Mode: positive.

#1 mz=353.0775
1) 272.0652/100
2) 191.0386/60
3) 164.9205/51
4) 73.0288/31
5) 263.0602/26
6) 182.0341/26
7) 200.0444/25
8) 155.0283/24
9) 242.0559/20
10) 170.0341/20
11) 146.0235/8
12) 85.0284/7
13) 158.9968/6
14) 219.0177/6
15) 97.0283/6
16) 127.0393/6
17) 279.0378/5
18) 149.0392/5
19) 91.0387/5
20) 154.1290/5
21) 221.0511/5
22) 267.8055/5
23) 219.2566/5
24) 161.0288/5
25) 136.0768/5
By mass alone: 127.0393 C6H7O3+, 97.0283 C5H5O2+, 91.0387 C3H7O3+, 85.0284 C4H5O2+, 73.0288 C3H5O2+. Formula: undetermined. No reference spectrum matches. tR 0.2 min.

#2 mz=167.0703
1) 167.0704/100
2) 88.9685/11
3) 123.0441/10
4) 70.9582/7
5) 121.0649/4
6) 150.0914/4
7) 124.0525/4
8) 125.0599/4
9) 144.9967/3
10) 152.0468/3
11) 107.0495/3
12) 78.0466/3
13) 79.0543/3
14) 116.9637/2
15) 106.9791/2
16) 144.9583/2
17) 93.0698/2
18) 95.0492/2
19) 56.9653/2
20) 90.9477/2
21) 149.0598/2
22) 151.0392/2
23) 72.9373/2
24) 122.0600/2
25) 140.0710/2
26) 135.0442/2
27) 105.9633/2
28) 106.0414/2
Likely formula C9H10O3 ([M+H]+, ion C9H11O3+). tR 0.4 min.

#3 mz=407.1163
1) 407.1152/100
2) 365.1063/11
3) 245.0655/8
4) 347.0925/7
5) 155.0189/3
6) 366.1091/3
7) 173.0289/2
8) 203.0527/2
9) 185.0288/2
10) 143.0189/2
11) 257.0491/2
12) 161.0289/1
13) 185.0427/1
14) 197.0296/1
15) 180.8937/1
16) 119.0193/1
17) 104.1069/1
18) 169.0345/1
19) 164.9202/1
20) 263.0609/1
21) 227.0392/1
Tentative composition C14H24NaO12+. tR 0.3 min.
Peak assignments: 143.0189: C2H7O7+; 155.0189: C3H7O7+; 169.0345: C4H9O7+; 173.0289: C3H9O8+; 185.0288: C4H9O8+; 185.0427: C6H10NaO5+; 197.0296: C5H9O8+; 203.0527: C6H12NaO6+; 227.0392: C6H11O9+; 245.0655: C10H13O7+; 263.0609: C6H15O11+; 365.1063: C12H22NaO11+ (C2H2O lost); 407.1152: precursor
Structure candidates for C14H24O12 [M+Na]+, most likely first: CC(=O)OCC1OC(OC2OC(CO)C(O)C(O)C2O)C(O)C(O)C1O 16%; CC(=O)OC1C(O)C(CO)OC1(CO)OC1OC(CO)C(O)C(O)C1O 11%; CC(=O)OC1C(O)C(CO)OC(OC2(CO)OC(CO)C(O)C2O)C1O 8%; 1-O-acetylmaltose, CC(=O)OC1OC(CO)C(OC2OC(CO)C(O)C(O)C2O)C(O)C1O 7%; not listed 58%

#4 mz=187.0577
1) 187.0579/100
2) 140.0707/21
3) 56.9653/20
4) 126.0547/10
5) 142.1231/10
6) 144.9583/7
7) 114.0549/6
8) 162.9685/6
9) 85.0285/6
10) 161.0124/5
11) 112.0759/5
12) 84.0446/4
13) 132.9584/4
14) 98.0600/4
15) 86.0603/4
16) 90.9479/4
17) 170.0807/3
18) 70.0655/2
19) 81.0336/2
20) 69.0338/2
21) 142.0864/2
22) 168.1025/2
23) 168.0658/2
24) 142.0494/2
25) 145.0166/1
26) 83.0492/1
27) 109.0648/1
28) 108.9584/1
By mass alone: 142.0494 C6H8NO3+, 114.0549 C5H8NO2+, 84.0446 C4H6NO+. Formula: undetermined. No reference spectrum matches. tR 0.4 min.

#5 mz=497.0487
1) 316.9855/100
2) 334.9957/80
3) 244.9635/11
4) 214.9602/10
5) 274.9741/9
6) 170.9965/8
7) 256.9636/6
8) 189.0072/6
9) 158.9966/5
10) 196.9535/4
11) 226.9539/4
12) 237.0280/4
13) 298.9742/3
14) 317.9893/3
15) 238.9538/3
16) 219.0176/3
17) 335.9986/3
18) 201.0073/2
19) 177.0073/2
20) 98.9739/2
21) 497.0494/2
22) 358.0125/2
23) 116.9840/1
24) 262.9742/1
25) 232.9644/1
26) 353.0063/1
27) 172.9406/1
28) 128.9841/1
Probably not a sample metabolite as such: iron adduct ion, FeC18H21N2O11+. tR 0.3 min.

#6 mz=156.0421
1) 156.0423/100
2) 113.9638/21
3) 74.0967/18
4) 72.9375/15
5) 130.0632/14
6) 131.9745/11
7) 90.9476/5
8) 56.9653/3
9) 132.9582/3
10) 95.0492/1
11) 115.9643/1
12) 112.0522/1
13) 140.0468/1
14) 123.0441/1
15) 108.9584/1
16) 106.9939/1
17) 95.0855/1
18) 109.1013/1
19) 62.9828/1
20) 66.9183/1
By mass alone: 95.0492 C6H7O+. Formula: undetermined. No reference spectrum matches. tR 0.2 min.

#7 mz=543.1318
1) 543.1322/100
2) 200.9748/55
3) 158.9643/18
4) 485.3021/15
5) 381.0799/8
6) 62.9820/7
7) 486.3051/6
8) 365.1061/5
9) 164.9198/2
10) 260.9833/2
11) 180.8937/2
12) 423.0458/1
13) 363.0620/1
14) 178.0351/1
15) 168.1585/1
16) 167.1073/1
The ion is C21H28NaO15+. A better scan would help confirm this. tR 0.3 min.

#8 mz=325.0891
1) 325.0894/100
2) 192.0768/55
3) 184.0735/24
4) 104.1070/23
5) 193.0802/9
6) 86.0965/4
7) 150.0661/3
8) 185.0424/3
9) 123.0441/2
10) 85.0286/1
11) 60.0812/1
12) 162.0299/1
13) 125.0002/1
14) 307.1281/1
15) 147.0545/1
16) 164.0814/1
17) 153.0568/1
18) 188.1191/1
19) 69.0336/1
By mass alone: 104.1070 C5H14NO+, 86.0965 C5H12N+. Formula: undetermined. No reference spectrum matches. tR 0.4 min.

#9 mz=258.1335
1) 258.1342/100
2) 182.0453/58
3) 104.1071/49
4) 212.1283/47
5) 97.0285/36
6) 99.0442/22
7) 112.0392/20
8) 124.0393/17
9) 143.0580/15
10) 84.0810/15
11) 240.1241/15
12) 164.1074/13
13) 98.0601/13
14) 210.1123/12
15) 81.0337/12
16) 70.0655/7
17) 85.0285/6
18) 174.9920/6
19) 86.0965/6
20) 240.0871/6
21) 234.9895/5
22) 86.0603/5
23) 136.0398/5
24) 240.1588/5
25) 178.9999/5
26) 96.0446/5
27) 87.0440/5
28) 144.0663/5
The ion is C12H20NO5+. tR 0.4 min.
Peak assignments: 70.0655: C4H8N+; 81.0337: C5H5O+; 84.0810: C5H10N+; 85.0285: C4H5O2+; 86.0603: C4H8NO+; 86.0965: C5H12N+; 87.0440: C4H7O2+; 96.0446: C5H6NO+; 97.0285: C5H5O2+; 98.0601: C5H8NO+; 99.0442: C5H7O2+; 104.1071: C5H14NO+; 112.0392: C5H6NO2+; 124.0393: C6H6NO2+; 136.0398: C7H6NO2+; 144.0663: C6H10NO3+; 164.1074: C10H14NO+ (C2H6O4 lost); 210.1123: C11H16NO3+ (CH4O2 lost); 212.1283: C11H18NO3+ (CH2O2 lost); 240.1241: C12H18NO4+ (H2O lost); 258.1342: precursor

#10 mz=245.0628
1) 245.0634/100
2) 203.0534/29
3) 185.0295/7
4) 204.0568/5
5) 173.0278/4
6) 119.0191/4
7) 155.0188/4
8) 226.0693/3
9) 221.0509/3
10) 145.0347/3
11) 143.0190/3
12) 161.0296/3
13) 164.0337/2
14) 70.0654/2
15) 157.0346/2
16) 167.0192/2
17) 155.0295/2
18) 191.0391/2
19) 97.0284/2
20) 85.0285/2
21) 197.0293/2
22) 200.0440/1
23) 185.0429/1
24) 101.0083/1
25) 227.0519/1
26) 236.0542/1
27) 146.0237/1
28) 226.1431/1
Tentative composition C8H14NaO7+. tR 0.3 min.
Peak assignments: 85.0285: C4H5O2+; 97.0284: C5H5O2+; 143.0190: C2H7O7+; 155.0188: C3H7O7+ (C5H7Na lost); 157.0346: C3H9O7+ (C5H5Na lost); 167.0192: C4H7O7+ (C4H7Na lost); 185.0429: C6H10NaO5+ (C2H4O2 lost); 203.0534: C6H12NaO6+ (C2H2O lost); 227.0519: C8H12NaO6+ (H2O lost); 245.0634: precursor

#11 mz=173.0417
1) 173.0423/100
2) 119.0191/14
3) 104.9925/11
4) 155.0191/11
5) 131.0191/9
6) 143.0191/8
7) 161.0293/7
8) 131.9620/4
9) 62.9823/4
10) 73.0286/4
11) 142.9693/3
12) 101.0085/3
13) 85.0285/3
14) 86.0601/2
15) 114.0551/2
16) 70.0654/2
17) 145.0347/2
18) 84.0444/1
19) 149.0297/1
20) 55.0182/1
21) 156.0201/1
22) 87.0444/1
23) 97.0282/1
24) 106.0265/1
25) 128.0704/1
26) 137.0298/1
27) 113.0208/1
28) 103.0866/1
By mass alone: 87.0444 C4H7O2+, 73.0286 C3H5O2+. Formula: undetermined. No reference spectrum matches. tR 0.2 min.

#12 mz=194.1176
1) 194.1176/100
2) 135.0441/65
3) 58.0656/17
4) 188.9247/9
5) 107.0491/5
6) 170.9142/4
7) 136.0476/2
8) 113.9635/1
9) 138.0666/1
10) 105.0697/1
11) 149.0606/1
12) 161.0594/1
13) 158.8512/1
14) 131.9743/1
[M]+ of C11H16NO2; a weak lead is (4-carboxyphenyl)methyl-trimethylazanium, C[N+](C)(C)Cc1ccc(C(=O)O)cc1 or something close to it. tR 0.1 min.
Peak assignments: 58.0656: C3H8N+; 107.0491: C7H7O+ (C4H9NO lost); 135.0441: C8H7O2+ (C3H9N lost); 194.1176: precursor
Structure candidates for C11H16NO2 [M]+, most likely first: (4-carboxyphenyl)methyl-trimethylazanium, C[N+](C)(C)Cc1ccc(C(=O)O)cc1 39%; (3-carboxyphenyl)methyl-trimethylazanium, C[N+](C)(C)Cc1cccc(C(=O)O)c1 3%; not listed 58%

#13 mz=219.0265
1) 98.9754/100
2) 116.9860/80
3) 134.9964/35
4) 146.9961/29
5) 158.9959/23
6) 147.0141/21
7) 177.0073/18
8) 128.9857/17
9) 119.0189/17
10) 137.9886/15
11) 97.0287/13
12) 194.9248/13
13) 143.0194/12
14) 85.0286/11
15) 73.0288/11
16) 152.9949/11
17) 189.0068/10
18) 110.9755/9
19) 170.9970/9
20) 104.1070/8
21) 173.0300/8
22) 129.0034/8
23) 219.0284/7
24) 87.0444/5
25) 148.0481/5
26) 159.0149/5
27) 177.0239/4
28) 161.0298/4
Tentative composition C9H8NaO5+. This ion alone may not settle the call. Much of the strong signal is not assigned to this ion. tR 0.3 min.

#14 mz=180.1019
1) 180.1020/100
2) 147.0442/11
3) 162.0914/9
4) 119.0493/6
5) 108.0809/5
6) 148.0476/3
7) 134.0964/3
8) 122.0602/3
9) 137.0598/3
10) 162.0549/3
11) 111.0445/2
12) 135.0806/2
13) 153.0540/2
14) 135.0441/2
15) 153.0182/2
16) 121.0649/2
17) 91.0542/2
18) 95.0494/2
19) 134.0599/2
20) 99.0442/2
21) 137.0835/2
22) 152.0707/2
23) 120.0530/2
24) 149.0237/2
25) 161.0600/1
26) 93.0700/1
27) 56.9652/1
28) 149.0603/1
The ion is C10H14NO2+. tR 0.4 min.
Peak assignments: 91.0542: C7H7+ (C3H7NO2 lost); 93.0700: C7H9+ (C3H5NO2 lost); 95.0494: C6H7O+ (C4H7NO lost); 99.0442: C5H7O2+ (C5H7N lost); 108.0809: C7H10N+ (C3H4O2 lost); 111.0445: C6H7O2+ (C4H7N lost); 119.0493: C8H7O+ (C2H7NO lost); 121.0649: C8H9O+ (C2H5NO lost); 122.0602: C7H8NO+ (C3H6O lost); 134.0599: C8H8NO+ (C2H6O lost); 134.0964: C9H12N+ (CH2O2 lost); 135.0441: C8H7O2+ (C2H7N lost); 135.0806: C9H11O+ (CH3NO lost); 137.0598: C8H9O2+ (C2H5N lost); 137.0835: C8H11NO+•; 149.0603: C9H9O2+ (CH5N lost); 152.0707: C8H10NO2+ (C2H4 lost); 162.0914: C10H12NO+ (H2O lost); 180.1020: precursor
Structure candidates for C10H13NO2 [M+H]+, most likely first: CC(O)=C1CC(=O)C2=C1CCCN2 9%; Maltoxazine, O=C1CCC2=C1N1CCCC1OC2 5%; not listed 86%

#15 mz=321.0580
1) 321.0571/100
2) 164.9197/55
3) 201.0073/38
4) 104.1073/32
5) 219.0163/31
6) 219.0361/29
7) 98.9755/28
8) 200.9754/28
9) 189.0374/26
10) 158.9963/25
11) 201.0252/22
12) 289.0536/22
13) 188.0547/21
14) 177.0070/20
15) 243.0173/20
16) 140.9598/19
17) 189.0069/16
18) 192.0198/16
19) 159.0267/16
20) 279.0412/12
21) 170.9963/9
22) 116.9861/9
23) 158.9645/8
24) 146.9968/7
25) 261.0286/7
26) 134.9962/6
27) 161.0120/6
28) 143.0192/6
Reads as inorganic or metal-containing ion. A better scan would help confirm this. tR 0.3 min.

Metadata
Acquired on: Q Exactive
Study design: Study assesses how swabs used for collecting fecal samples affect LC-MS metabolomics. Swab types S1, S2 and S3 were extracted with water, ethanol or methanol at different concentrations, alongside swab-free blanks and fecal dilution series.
Run type: blank
Method: C18 RP-UHPLC Q Exactive positive
Data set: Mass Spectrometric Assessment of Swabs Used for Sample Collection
